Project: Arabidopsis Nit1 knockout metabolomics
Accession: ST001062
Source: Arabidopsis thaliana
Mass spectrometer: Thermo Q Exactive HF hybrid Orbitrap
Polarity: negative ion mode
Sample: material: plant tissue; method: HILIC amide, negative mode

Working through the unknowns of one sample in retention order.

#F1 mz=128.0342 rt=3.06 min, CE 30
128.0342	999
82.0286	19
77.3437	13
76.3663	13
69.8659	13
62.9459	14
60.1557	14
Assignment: Ion formula C5H6NO3-; adduct and structure open. A better scan would help confirm this.

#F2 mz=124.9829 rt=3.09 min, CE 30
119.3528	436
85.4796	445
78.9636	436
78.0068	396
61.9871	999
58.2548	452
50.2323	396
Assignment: Reads as inorganic or metal-containing ion. A better scan would help confirm this.

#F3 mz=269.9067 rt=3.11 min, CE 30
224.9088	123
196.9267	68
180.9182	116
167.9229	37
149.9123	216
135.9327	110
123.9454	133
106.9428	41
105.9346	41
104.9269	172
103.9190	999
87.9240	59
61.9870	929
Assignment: Reads as inorganic or metal-containing ion.

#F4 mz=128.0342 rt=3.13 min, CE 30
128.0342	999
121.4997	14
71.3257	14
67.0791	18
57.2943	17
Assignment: Best ion formula, uncertain: C5H6NO3-. A better scan would help confirm this.

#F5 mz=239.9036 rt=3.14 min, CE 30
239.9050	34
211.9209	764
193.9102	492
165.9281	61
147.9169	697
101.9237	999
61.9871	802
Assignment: Reads as inorganic or metal-containing ion.

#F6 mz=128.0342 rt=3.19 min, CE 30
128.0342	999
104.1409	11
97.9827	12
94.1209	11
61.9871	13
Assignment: Best ion formula, uncertain: C5H6NO3-. A better scan would help confirm this.

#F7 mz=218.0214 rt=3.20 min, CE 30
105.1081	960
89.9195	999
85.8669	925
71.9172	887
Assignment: Reads as inorganic or metal-containing ion.

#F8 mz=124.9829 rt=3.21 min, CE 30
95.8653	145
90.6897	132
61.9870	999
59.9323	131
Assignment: Reads as inorganic or metal-containing ion. A better scan would help confirm this.

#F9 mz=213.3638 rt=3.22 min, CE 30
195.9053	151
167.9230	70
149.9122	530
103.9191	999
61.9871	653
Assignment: Reads as inorganic or metal-containing ion.

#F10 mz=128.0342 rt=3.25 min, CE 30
128.0343	999 <C5H6NO3- precursor>
82.0288	26 <C4H4NO- loss of CH2O2>
51.5797	14
Assignment: Ion formula C5H6NO3-; adduct and structure open. A better scan would help confirm this.

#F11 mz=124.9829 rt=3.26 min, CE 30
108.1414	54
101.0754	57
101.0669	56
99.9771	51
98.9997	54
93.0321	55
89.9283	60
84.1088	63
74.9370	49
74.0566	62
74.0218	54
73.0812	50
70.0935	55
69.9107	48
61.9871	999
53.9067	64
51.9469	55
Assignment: Reads as inorganic or metal-containing ion. A better scan would help confirm this.

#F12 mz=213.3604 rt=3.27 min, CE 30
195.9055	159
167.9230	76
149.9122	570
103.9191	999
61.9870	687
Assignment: Reads as inorganic or metal-containing ion.

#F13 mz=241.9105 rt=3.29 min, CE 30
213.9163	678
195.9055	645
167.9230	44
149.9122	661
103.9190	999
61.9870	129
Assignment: Reads as inorganic or metal-containing ion. The spectrum may be mixed.

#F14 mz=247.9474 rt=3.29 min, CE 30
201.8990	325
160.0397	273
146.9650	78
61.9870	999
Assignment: Reads as inorganic or metal-containing ion.

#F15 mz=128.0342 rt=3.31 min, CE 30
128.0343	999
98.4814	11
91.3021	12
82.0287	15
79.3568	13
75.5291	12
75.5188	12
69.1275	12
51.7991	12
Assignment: Best ion formula, uncertain: C5H6NO3-. A better scan would help confirm this.
